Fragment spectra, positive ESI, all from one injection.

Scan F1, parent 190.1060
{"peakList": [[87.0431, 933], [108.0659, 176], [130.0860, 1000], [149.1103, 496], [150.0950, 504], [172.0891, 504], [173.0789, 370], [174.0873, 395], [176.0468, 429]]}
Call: Mass differences fit NH3 to 173.0789. By mass alone: 87.0431 C4H7O2+. Retention 8.9 min.

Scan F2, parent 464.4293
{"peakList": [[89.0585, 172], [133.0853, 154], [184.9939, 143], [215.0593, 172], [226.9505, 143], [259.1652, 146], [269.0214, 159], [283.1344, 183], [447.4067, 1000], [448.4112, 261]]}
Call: Ion formula probably C26H58NO5+. A better scan would help confirm this. Much of the strong signal is not assigned to this ion. Retention 8.9 min.

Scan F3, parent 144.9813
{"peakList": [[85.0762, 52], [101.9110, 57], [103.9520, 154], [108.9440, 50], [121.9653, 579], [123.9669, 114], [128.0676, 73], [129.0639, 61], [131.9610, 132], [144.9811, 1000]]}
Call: Likely inorganic or metal-containing ion. Retention 8.9 min.

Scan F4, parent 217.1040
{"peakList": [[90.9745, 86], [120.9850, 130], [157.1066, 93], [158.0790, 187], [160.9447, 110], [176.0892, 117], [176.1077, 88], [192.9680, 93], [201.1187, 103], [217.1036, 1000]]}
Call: Likely inorganic or metal-containing ion. A better scan would help confirm this. Retention 8.9 min.

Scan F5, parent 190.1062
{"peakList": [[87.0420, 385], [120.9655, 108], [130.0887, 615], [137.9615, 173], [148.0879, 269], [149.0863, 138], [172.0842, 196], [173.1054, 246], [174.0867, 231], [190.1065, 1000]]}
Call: Ion formula probably C8H16NO4+. A better scan would help confirm this. Retention 8.9 min.

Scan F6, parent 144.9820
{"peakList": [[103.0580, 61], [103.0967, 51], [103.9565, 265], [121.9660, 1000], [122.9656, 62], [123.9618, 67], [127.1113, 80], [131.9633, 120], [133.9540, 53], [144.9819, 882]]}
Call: Likely inorganic or metal-containing ion. Retention 9.0 min.

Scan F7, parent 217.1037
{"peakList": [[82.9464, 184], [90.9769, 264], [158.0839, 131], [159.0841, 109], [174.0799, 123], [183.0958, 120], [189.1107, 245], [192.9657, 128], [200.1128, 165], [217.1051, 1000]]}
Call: Likely inorganic or metal-containing ion. A better scan would help confirm this. Retention 9.0 min.

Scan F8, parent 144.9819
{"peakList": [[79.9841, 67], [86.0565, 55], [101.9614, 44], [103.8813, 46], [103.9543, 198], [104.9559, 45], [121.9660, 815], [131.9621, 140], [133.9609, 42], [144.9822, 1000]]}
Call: Likely inorganic or metal-containing ion. Retention 9.0 min.

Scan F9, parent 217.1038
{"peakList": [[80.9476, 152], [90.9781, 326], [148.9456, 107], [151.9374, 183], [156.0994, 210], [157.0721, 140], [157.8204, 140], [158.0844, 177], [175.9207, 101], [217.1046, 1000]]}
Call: Likely inorganic or metal-containing ion. A better scan would help confirm this. Retention 9.0 min.

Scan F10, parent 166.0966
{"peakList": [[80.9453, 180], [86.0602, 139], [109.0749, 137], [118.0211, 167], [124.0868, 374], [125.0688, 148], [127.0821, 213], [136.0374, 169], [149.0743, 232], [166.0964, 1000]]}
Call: Composition C8H12N3O+; not identified further. A better scan would help confirm this. Retention 9.0 min.

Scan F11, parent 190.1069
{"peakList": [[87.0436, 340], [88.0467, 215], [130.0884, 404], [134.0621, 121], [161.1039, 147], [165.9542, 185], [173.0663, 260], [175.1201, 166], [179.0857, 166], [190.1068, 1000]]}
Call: Ion formula probably C8H16NO4+. A better scan would help confirm this. Retention 9.0 min.

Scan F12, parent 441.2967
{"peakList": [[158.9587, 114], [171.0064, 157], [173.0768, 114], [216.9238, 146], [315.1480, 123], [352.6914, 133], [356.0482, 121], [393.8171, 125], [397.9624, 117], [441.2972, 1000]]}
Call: Ion formula probably C26H42NaO4+. Another ion of the same compound would help confirm this. Retention 9.0 min.

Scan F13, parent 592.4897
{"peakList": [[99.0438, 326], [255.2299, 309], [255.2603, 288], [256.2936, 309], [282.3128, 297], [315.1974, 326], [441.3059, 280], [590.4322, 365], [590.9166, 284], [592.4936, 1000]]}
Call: Ion formula probably C34H67NNaO5+. Another ion of the same compound would help confirm this. Much of the strong signal is not assigned to this ion. Retention 9.0 min.

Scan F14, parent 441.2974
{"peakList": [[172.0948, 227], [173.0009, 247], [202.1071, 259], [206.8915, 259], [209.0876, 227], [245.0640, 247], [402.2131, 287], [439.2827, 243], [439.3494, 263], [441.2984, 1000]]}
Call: Ion formula probably C26H42NaO4+. Another ion of the same compound would help confirm this. Much of the strong signal is not assigned to this ion. Retention 9.0 min.

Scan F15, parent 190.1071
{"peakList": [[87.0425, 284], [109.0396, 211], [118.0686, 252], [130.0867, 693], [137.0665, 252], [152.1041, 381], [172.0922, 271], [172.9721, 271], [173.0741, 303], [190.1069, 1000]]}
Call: Ion formula probably C8H16NO4+. Retention 9.0 min.

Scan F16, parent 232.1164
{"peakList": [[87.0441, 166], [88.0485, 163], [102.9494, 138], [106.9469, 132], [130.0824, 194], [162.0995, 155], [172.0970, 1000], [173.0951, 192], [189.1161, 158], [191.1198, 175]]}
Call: Ion formula probably C10H18NO5+. A better scan would help confirm this. Retention 9.1 min.

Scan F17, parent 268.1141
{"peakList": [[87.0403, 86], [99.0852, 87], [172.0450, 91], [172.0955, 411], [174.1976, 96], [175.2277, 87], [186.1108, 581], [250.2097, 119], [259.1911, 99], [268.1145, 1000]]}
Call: Likely formula C11H19NO5 ([M+Na]+, ion C11H19NNaO5+). A better scan would help confirm this. Retention 9.2 min.
Structure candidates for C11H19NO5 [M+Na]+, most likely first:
CCC(=O)OCCN(CCOC(C)=O)C(C)=O (in silico) 8%
2-[formyl(2-propanoyloxyethyl)amino]ethyl propanoate, CCC(=O)OCCN(C=O)CCOC(=O)CC 7%
something else 85%

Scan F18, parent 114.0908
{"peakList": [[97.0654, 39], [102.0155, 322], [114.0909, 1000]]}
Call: Ion formula probably C6H12NO+. A better scan would help confirm this. Retention 9.2 min.

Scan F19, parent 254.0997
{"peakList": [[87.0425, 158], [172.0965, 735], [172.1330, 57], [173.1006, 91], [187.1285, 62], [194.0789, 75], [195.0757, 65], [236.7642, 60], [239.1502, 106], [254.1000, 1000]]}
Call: Ion formula probably C10H17NNaO5+. Retention 9.2 min.
Structure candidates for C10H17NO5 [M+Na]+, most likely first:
2-[acetyl(2-acetyloxyethyl)amino]ethyl acetate, CC(=O)OCCN(CCOC(C)=O)C(C)=O 38%
something else 62%
Peaks:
254.1000 C10H17NNaO5+ (precursor)
194.0789 C8H13NNaO3+ (C2H4O2 lost)
172.0965 C8H14NO3+ (C2H3NaO2 lost)

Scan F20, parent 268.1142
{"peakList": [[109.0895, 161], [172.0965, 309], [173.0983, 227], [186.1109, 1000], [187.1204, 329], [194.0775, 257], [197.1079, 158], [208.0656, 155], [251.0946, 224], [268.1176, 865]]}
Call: Likely formula C11H19NO5 ([M+Na]+, ion C11H19NNaO5+). A better scan would help confirm this. Retention 9.2 min.
Structure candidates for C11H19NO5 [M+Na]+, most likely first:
CCC(=O)OCCN(CCOC(C)=O)C(C)=O (in silico) 9%
2-[formyl(2-propanoyloxyethyl)amino]ethyl propanoate, CCC(=O)OCCN(C=O)CCOC(=O)CC 8%
something else 83%
Peaks:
268.1176 C11H19NNaO5+ (precursor)
194.0775 C8H13NNaO3+ (C3H6O2 lost)
172.0965 C8H14NO3+ (C3H5NaO2 lost)

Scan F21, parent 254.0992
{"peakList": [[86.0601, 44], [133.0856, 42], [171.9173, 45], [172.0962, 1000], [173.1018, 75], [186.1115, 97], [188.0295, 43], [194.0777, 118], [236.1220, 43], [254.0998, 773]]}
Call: [M+Na]+ of C10H17NO5; best candidate, uncertain: 2-[acetyl(2-acetyloxyethyl)amino]ethyl acetate, CC(=O)OCCN(CCOC(C)=O)C(C)=O. A better scan would help confirm this. Retention 9.2 min.
Structure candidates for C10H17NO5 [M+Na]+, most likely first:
2-[acetyl(2-acetyloxyethyl)amino]ethyl acetate, CC(=O)OCCN(CCOC(C)=O)C(C)=O 55%
something else 45%
Peaks:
254.0998 C10H17NNaO5+ (precursor)
194.0777 C8H13NNaO3+ (C2H4O2 lost)
172.0962 C8H14NO3+ (C2H3NaO2 lost)
133.0856 C6H13O3+
86.0601 C4H8NO+

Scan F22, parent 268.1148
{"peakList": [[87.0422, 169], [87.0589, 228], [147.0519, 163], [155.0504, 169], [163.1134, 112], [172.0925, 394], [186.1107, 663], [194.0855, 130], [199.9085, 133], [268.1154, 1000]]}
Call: Composition C11H19NNaO5+; not identified further. A better scan would help confirm this. Retention 9.2 min.

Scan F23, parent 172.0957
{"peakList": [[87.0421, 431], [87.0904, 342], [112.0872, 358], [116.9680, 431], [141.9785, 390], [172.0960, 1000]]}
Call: Ion formula probably C8H14NO3+. A better scan would help confirm this. Retention 9.2 min.

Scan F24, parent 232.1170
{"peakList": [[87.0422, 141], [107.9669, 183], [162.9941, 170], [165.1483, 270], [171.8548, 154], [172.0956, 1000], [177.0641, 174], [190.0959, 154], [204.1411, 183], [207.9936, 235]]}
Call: Ion formula probably C10H18NO5+. A better scan would help confirm this. Retention 9.2 min.

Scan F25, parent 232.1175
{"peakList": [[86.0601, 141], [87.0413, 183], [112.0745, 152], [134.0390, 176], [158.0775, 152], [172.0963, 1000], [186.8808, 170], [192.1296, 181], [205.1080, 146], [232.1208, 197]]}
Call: Ion formula probably C10H18NO5+. A better scan would help confirm this. Retention 9.3 min.
Structure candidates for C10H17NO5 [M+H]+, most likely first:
2-[acetyl(2-acetyloxyethyl)amino]ethyl acetate, CC(=O)OCCN(CCOC(C)=O)C(C)=O 14%
something else 86%
Peaks:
205.1080 C9H17O5+ (HCN lost)
172.0963 C8H14NO3+ (C2H4O2 lost)
112.0745 C6H10NO+
86.0601 C4H8NO+

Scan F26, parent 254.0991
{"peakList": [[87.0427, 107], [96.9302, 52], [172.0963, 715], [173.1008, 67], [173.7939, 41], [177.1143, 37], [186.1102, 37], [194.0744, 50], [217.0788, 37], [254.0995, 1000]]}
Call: Ion formula probably C10H17NNaO5+. Another ion of the same compound would help confirm this. Retention 9.3 min.
Peaks:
254.0995 C10H17NNaO5+ (precursor)
172.0963 C8H14NO3+ (C2H3NaO2 lost)
87.0427 C4H7O2+

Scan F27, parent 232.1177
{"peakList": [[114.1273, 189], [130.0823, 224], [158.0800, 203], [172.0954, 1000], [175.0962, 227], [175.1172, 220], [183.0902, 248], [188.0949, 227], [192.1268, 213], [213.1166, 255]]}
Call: Ion formula probably C10H18NO5+. A better scan would help confirm this. Retention 9.3 min.

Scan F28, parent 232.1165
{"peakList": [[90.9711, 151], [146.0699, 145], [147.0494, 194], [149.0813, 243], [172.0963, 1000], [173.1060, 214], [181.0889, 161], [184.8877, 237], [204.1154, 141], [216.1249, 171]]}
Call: Ion formula probably C10H18NO5+. A better scan would help confirm this. Retention 9.3 min.

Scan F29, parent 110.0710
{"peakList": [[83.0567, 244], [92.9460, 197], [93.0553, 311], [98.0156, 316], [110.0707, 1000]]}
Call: Ion formula probably C5H8N3+. A better scan would help confirm this. Retention 9.3 min.

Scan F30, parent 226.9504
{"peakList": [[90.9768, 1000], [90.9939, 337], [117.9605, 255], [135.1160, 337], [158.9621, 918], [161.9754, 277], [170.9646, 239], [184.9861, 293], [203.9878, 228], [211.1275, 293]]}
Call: Likely salt cluster ion: C3HO4F3Na3+. A better scan would help confirm this. Retention 9.4 min.

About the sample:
Source: Homo sapiens
Instrument: maXis
Clinical group: healthy
Treatment: personal products before study
Time: week 0
Method: C18 positive ESI, maXis Q-TOF
Material: skin swab, Foot
Study: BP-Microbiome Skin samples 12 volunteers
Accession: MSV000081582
